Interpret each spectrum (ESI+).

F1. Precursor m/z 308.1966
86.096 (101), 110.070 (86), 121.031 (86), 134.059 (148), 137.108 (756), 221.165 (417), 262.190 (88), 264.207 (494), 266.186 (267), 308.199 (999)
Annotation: Ion C16H26N3O3+, likely [M+H]+ of C16H25N3O3; structure open. Likely class: Carboxylic acids and derivatives. This scan alone may not settle the call. Estimated probability 0.76. Retention 113 s.
Assigned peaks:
- 86.096: C5H12N+
- 137.108: C8H13N2+
- 221.165: C13H21N2O+ (C3H5NO2 lost)
- 264.207: C15H26N3O+ (CO2 lost)
- 266.186: C14H24N3O2+ (C2H2O lost)
- 308.199: C16H26N3O3+ (precursor)

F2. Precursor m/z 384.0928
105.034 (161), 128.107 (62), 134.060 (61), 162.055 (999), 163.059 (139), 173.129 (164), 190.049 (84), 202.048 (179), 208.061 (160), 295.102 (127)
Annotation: Ion C16H18NO10+, likely [M+H]+ of C16H17NO10; structure open. Estimated probability 0.87. Retention 128 s.
Assigned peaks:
- 105.034: C7H5O+
- 134.060: C8H8NO+
- 162.055: C9H8NO2+
- 202.048: C8H10O6+•
- 208.061: C10H10NO4+

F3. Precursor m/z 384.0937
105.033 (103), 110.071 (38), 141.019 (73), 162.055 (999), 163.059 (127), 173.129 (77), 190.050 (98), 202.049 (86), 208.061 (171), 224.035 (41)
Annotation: Ion C16H18NO10+, likely [M+H]+ of C16H17NO10; structure open. Estimated probability 0.86. Retention 130 s.
Assigned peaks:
- 105.033: C7H5O+
- 141.019: C6H5O4+
- 162.055: C9H8NO2+
- 190.050: C10H8NO3+
- 208.061: C10H10NO4+

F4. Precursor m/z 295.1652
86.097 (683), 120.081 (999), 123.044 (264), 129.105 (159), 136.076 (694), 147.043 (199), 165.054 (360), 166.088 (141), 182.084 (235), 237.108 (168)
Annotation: [M+H]+ of C15H22N2O4; a weak lead is H-Leu-Tyr-OH, CC(C)CC(N)C(=O)NC(Cc1ccc(O)cc1)C(=O)O or something close to it. Likely class: Carboxylic acids and derivatives. Estimated probability 0.54. Retention 131 s.
Assigned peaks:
- 86.097: C5H12N+
- 120.081: C8H10N+
- 123.044: C7H7O2+
- 136.076: C8H10NO+
- 165.054: C9H9O3+
- 182.084: C12H10N2+•
Structure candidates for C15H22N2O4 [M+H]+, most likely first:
- H-Leu-Tyr-OH, CC(C)CC(N)C(=O)NC(Cc1ccc(O)cc1)C(=O)O, p=0.54
- Ile-Tyr, CCC(C)C(N)C(=O)NC(Cc1ccc(O)cc1)C(=O)O, p=0.09
- other, p=0.37

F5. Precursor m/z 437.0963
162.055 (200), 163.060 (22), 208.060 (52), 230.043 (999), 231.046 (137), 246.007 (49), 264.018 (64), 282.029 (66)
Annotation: Best ion formula, uncertain: C20H18N2NaO8+. Estimated probability 0.87. Retention 141 s.
Assigned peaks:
- 162.055: C9H8NO2+
- 208.060: C10H10NO4+
- 230.043: C10H9NNaO4+

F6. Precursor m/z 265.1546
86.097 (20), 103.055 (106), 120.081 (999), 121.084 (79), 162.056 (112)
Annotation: Likely Phenylalanylvaline, CC(C)C(NC(=O)C(N)Cc1ccccc1)C(=O)O or a close isomer (C14H20N2O3, [M+H]+). Likely class: Carboxylic acids and derivatives. Estimated probability 0.76. Retention 144 s.
Assigned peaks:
- 103.055: C8H7+
- 120.081: C8H10N+
- 162.056: C9H8NO2+
Structure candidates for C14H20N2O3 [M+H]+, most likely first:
- Phenylalanylvaline, CC(C)C(NC(=O)C(N)Cc1ccccc1)C(=O)O, p=0.76
- other, p=0.24

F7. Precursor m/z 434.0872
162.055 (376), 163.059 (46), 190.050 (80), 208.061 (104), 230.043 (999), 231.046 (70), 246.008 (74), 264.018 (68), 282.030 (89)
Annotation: Ranked ion formulas (unconfirmed): C15H20N3O10S+ (97% of fragment height). If right, neutral C15H19N3O10S, [M+H]+. If C15H20N3O10S+: fragment formulas: 282.030 C8H12NO8S+, 264.018 C8H10NO7S+, 246.008 C8H8NO6S+, 208.061 C10H10NO4+, 190.050 C10H8NO3+, 162.055 C9H8NO2+. Retention 145 s.

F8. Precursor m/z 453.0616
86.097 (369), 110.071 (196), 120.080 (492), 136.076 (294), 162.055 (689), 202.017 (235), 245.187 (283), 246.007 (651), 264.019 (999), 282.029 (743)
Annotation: Fragments with one fitting formula: 110.071 C5H8N3+, 86.097 C5H12N+. Retention 146 s.

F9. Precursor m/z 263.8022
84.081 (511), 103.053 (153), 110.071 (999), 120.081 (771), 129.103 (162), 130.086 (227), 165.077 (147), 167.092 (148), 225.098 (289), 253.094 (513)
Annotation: Not annotated. Retention 150 s.

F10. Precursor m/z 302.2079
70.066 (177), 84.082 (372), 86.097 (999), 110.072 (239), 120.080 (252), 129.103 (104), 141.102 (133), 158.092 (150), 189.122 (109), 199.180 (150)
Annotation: Best ion formula, uncertain: C14H28N3O4+. Estimated probability 0.52. Retention 153 s.
Assigned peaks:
- 70.066: C4H8N+
- 84.082: C5H10N+
- 86.097: C5H12N+
- 110.072: C5H8N3+
- 120.080: C8H10N+
- 129.103: C6H13N2O+
- 141.102: C7H13N2O+
- 199.180: C11H23N2O+
Structure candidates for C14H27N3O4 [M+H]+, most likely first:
- Ile-Gly-Ile, CCC(C)C(N)C(=O)NCC(=O)NC(C(=O)O)C(C)CC, p=0.15
- Ile-Ala-Val, CCC(C)C(N)C(=O)NC(C)C(=O)NC(C(=O)O)C(C)C, p=0.05
- Leu-Gly-Ile, CCC(C)C(NC(=O)CNC(=O)C(N)CC(C)C)C(=O)O, p=0.04
- Leu-Ala-Val, CC(C)CC(N)C(=O)NC(C)C(=O)NC(C(=O)O)C(C)C, p=0.03
- other, p=0.73

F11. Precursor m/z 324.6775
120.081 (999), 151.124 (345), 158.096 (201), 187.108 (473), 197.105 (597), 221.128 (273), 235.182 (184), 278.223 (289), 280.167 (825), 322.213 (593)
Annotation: Fragments with one fitting formula: 120.081 C8H10N+. Retention 155 s.

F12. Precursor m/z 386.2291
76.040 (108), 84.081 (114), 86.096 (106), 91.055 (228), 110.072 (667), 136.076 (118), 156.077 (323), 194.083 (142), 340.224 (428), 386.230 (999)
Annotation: Best ion formula, uncertain: C18H32N3O6+. Estimated probability 0.50. Retention 156 s.
Assigned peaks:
- 76.040: C2H6NO2+
- 84.081: C5H10N+
- 86.096: C5H12N+
- 91.055: C7H7+
- 110.072: C5H8N3+
- 136.076: C8H10NO+
- 156.077: C6H10N3O2+
- 340.224: C17H30N3O4+ (CH2O2 lost)
- 386.230: C18H32N3O6+ (precursor)

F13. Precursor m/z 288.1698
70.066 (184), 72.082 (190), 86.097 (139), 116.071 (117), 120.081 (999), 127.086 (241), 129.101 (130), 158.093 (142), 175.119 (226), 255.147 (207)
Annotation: Fragments with one fitting formula: 158.093 C6H12N3O2+, 120.081 C8H10N+, 116.071 C5H10NO2+, 86.097 C5H12N+, 72.082 C4H10N+. Retention 159 s.

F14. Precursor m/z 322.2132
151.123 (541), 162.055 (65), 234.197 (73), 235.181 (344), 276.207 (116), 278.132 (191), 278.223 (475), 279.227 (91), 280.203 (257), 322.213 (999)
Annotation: Ion formula C17H28N3O3+; adduct and structure open. This scan alone may not settle the call. Estimated probability 0.91. Retention 160 s.
Assigned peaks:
- 151.123: C9H15N2+
- 162.055: C9H8NO2+
- 234.197: C14H24N3+ (C3H4O3 lost)
- 235.181: C14H23N2O+ (C3H5NO2 lost)
- 276.207: C16H26N3O+ (CH2O2 lost)
- 278.223: C16H28N3O+ (CO2 lost)
- 280.203: C15H26N3O2+ (C2H2O lost)
- 322.213: C17H28N3O3+ (precursor)

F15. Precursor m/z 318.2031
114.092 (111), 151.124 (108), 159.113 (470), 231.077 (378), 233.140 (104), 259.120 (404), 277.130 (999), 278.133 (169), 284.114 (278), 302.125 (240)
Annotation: Ion formula C14H28N3O5+; adduct and structure open. This scan alone may not settle the call. Some main peaks are unassigned, so the spectrum may be mixed. Retention 160 s.

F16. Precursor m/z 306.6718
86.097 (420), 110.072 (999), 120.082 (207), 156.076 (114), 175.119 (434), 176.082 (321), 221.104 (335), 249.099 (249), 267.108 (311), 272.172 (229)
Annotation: Fragments with one fitting formula: 86.097 C5H12N+. Retention 161 s.

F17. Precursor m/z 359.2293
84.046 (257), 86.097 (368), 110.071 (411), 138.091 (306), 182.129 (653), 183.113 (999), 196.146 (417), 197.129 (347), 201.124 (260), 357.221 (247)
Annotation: [M+H]+ of C16H30N4O5; a weak lead is Gln-Val-Leu, CC(C)CC(NC(=O)C(NC(=O)C(N)CCC(N)=O)C(C)C)C(=O)O or something close to it. Estimated probability 0.51. Retention 161 s.
Assigned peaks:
- 84.046: C4H6NO+
- 86.097: C5H12N+
- 110.071: C5H8N3+
- 138.091: C8H12NO+
- 182.129: C9H16N3O+
- 183.113: C9H15N2O2+
- 196.146: C10H18N3O+
- 197.129: C10H17N2O2+
- 201.124: C9H17N2O3+
Structure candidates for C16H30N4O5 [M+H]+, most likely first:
- Gln-Val-Leu, CC(C)CC(NC(=O)C(NC(=O)C(N)CCC(N)=O)C(C)C)C(=O)O, p=0.28
- Gln-Val-Ile, CCC(C)C(NC(=O)C(NC(=O)C(N)CCC(N)=O)C(C)C)C(=O)O, p=0.08
- other, p=0.64

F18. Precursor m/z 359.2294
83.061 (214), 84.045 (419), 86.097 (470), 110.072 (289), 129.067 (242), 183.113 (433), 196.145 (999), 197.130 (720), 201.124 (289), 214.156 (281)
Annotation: [M+H]+ of C16H30N4O5; a weak lead is Gln-Leu-Val, CC(C)CC(NC(=O)C(N)CCC(N)=O)C(=O)NC(C(=O)O)C(C)C or something close to it. Estimated probability 0.51. Retention 162 s.
Assigned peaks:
- 83.061: C4H7N2+
- 84.045: C4H6NO+
- 86.097: C5H12N+
- 110.072: C5H8N3+
- 129.067: C5H9N2O2+
- 183.113: C9H15N2O2+
- 196.145: C10H18N3O+
- 197.130: C10H17N2O2+
- 201.124: C9H17N2O3+
- 214.156: C10H20N3O2+
Structure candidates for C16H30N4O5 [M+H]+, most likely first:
- Gln-Leu-Val, CC(C)CC(NC(=O)C(N)CCC(N)=O)C(=O)NC(C(=O)O)C(C)C, p=0.15
- Gln-Ile-Val, CCC(C)C(NC(=O)C(N)CCC(N)=O)C(=O)NC(C(=O)O)C(C)C, p=0.04
- other, p=0.81

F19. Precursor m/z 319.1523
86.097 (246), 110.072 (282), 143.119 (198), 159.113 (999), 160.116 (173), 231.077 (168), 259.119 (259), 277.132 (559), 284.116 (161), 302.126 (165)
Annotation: Best ion formula, uncertain: C14H19N6O3+. This scan alone may not settle the call. Estimated probability 0.75. Retention 163 s.
Assigned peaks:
- 86.097: C5H12N+
- 110.072: C5H8N3+
- 143.119: C7H15N2O+
- 159.113: C7H15N2O2+
- 231.077: C12H11N2O3+ (C2H8N4 lost)
- 259.119: C13H15N4O2+ (CH4N2O lost)
- 284.116: C14H14N5O2+ (H2O + NH3 lost)
- 302.126: C14H16N5O3+ (NH3 lost)

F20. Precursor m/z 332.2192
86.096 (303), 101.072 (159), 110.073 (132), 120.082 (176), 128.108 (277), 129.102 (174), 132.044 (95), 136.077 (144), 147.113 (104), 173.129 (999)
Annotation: Ion C15H30N3O5+, likely [M+H]+ of C15H29N3O5; structure open. Estimated probability 0.95. Retention 166 s.
Assigned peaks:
- 86.096: C5H12N+
- 101.072: C4H9N2O+
- 120.082: C8H10N+
- 128.108: C7H14NO+
- 129.102: C6H13N2O+
- 132.044: C8H6NO+
- 147.113: C6H15N2O2+
- 173.129: C8H17N2O2+
Structure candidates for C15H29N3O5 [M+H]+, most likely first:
- Thr-Val-Ile, CCC(C)C(NC(=O)C(NC(=O)C(N)C(C)O)C(C)C)C(=O)O, p=0.19
- Thr-Val-Leu, CC(C)CC(NC(=O)C(NC(=O)C(N)C(C)O)C(C)C)C(=O)O, p=0.17
- other, p=0.64

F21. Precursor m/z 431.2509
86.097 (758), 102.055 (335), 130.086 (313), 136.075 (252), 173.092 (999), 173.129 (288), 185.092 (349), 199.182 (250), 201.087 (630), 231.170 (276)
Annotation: Ion C19H35N4O7+, likely [M+H]+ of C19H34N4O7; structure open. This scan alone may not settle the call. Estimated probability 0.92. Retention 178 s.
Assigned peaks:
- 86.097: C5H12N+
- 102.055: C4H8NO2+
- 130.086: C6H12NO2+
- 136.075: C8H10NO+
- 173.092: C7H13N2O3+
- 173.129: C8H17N2O2+
- 185.092: C8H13N2O3+
- 199.182: C11H23N2O+
- 201.087: C8H13N2O4+
- 231.170: C11H23N2O3+

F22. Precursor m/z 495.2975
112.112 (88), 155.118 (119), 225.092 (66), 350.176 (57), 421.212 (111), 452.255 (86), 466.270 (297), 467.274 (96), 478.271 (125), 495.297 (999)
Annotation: Ion C28H39N4O4+, likely [M+H]+ of C28H38N4O4; structure open. Likely class: Macrolactams. Estimated probability 0.76. Retention 185 s.
Assigned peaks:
- 112.112: C7H14N+
- 155.118: C8H15N2O+
- 225.092: C15H13O2+
- 350.176: C22H24NO3+
- 421.212: C25H29N2O4+ (C3H10N2 lost)
- 452.255: C26H34N3O4+ (C2H5N lost)
- 466.270: C27H36N3O4+ (CH3N lost)
- 478.271: C28H36N3O4+ (NH3 lost)
- 495.297: C28H39N4O4+ (precursor)
Structure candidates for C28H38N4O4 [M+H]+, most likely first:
- O=C1CC2NCCCNCCCCN(CCCN1)C(=O)CCc1ccc(O)c(c1)Oc1ccc2cc1 (in silico), p=0.17
- other, p=0.83

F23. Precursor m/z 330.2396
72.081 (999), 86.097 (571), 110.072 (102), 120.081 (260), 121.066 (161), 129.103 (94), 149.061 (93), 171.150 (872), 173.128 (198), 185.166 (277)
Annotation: Ion C16H32N3O4+, likely [M+H]+ of C16H31N3O4; structure open. Estimated probability 0.89. Retention 187 s.
Assigned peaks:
- 72.081: C4H10N+
- 86.097: C5H12N+
- 110.072: C5H8N3+
- 120.081: C8H10N+
- 121.066: C8H9O+
- 129.103: C6H13N2O+
- 149.061: C9H9O2+
- 171.150: C9H19N2O+
- 173.128: C8H17N2O2+
- 185.166: C10H21N2O+
Structure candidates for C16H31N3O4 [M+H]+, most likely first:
- Val-Val-Leu, CC(C)CC(NC(=O)C(NC(=O)C(N)C(C)C)C(C)C)C(=O)O, p=0.29
- Val-Val-Ile, CCC(C)C(NC(=O)C(NC(=O)C(N)C(C)C)C(C)C)C(=O)O, p=0.18
- other, p=0.53

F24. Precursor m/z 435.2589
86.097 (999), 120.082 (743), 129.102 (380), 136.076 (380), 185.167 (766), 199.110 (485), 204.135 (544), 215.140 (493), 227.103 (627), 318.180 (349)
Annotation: Fragments with one fitting formula: 136.076 C8H10NO+, 120.082 C8H10N+, 86.097 C5H12N+. Retention 187 s.

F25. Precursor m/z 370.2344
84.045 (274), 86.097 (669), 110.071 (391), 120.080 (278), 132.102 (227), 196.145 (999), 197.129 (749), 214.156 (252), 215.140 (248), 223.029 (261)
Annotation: Best ion formula, uncertain: C18H32N3O5+. This scan alone may not settle the call. Estimated probability 0.83. Retention 188 s.
Assigned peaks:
- 84.045: C4H6NO+
- 86.097: C5H12N+
- 110.071: C5H8N3+
- 120.080: C8H10N+
- 132.102: C6H14NO2+
- 196.145: C10H18N3O+
- 197.129: C10H17N2O2+
- 214.156: C10H20N3O2+
- 215.140: C10H19N2O3+

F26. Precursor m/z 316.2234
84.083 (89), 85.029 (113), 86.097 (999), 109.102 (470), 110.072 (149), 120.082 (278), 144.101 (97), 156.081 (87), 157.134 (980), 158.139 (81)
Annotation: Ion C15H30N3O4+, likely [M+H]+ of C15H29N3O4; structure open. This scan alone may not settle the call. Estimated probability 0.92. Retention 189 s.
Assigned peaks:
- 85.029: C4H5O2+
- 86.097: C5H12N+
- 109.102: C8H13+
- 110.072: C5H8N3+
- 156.081: C11H10N+
- 157.134: C8H17N2O+

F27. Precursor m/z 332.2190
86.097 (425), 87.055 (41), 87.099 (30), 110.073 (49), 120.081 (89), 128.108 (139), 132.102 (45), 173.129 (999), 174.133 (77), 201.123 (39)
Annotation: [M+H]+ of C15H29N3O5; a weak lead is Ser-Ile-Leu, CCC(C)C(NC(=O)C(N)CO)C(=O)NC(CC(C)C)C(=O)O or something close to it. Likely class: Carboxylic acids and derivatives. Estimated probability 0.51. Retention 191 s.
Assigned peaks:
- 86.097: C5H12N+
- 87.055: C3H7N2O+
- 120.081: C8H10N+
- 128.108: C7H14NO+
- 132.102: C6H14NO2+
- 173.129: C8H17N2O2+
Structure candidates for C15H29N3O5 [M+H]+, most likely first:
- Ser-Ile-Ile, CCC(C)C(NC(=O)C(NC(=O)C(N)CO)C(C)CC)C(=O)O, p=0.16
- Ser-Ile-Leu, CCC(C)C(NC(=O)C(N)CO)C(=O)NC(CC(C)C)C(=O)O, p=0.10
- Ser-Leu-Leu, CC(C)CC(NC(=O)C(CC(C)C)NC(=O)C(N)CO)C(=O)O, p=0.04
- Ser-Leu-Ile, CCC(C)C(NC(=O)C(CC(C)C)NC(=O)C(N)CO)C(=O)O, p=0.04
- other, p=0.66

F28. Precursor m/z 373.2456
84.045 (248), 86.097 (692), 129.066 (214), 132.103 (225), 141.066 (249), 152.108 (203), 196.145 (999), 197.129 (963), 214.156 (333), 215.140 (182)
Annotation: [M+H]+ of C17H32N4O5; a weak lead is Gln-Leu-Ile, CCC(C)C(NC(=O)C(CC(C)C)NC(=O)C(N)CCC(N)=O)C(=O)O or something close to it. Estimated probability 0.52. Retention 192 s.
Assigned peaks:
- 84.045: C4H6NO+
- 86.097: C5H12N+
- 129.066: C5H9N2O2+
- 132.103: C6H14NO2+
- 141.066: C6H9N2O2+
- 152.108: C9H14NO+
- 196.145: C10H18N3O+
- 197.129: C10H17N2O2+
- 214.156: C10H20N3O2+
- 215.140: C10H19N2O3+
Structure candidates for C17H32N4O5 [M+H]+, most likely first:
- Gln-Ile-Leu, CCC(C)C(NC(=O)C(N)CCC(N)=O)C(=O)NC(CC(C)C)C(=O)O, p=0.13
- Gln-Leu-Leu, CC(C)CC(NC(=O)C(CC(C)C)NC(=O)C(N)CCC(N)=O)C(=O)O, p=0.12
- Gln-Leu-Ile, CCC(C)C(NC(=O)C(CC(C)C)NC(=O)C(N)CCC(N)=O)C(=O)O, p=0.08
- Gln-Ile-Ile, CCC(C)C(NC(=O)C(NC(=O)C(N)CCC(N)=O)C(C)CC)C(=O)O, p=0.06
- other, p=0.61

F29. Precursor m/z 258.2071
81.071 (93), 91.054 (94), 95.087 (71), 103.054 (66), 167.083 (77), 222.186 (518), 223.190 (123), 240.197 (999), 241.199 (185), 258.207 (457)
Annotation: Ion C14H28NO3+, likely [M+H]+ of C14H27NO3; structure open. Estimated probability 0.87. Retention 192 s.
Assigned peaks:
- 81.071: C6H9+
- 91.054: C7H7+
- 95.087: C7H11+
- 103.054: C8H7+
- 222.186: C14H24NO+ (2 H2O lost)
- 240.197: C14H26NO2+ (H2O lost)
- 258.207: C14H28NO3+ (precursor)
Structure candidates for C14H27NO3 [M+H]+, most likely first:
- CC1NC(CCCCCCCC(=O)O)CCC1O, p=0.12
- other, p=0.88

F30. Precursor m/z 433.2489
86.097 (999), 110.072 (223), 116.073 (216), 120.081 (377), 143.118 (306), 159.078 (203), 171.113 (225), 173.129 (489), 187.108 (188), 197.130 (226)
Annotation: Ion C19H37N4O5S+, likely [M+H]+ of C19H36N4O5S; structure open. This scan alone may not settle the call. Estimated probability 0.71. Retention 195 s.
Assigned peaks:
- 86.097: C5H12N+
- 110.072: C5H8N3+
- 120.081: C8H10N+
- 143.118: C7H15N2O+
- 159.078: C6H11N2O3+
- 171.113: C8H15N2O2+
- 173.129: C8H17N2O2+
- 187.108: C8H15N2O3+
- 197.130: C10H17N2O2+

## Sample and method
Species: Mus musculus
Mass spectrometer: maXis
Preparation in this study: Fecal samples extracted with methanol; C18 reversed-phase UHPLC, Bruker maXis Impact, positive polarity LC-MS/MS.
Sample metadata: method: C18 RP-UHPLC, positive mode, maXis Impact; material: feces; extract: methanol
Title: SEED Mouse Fecal
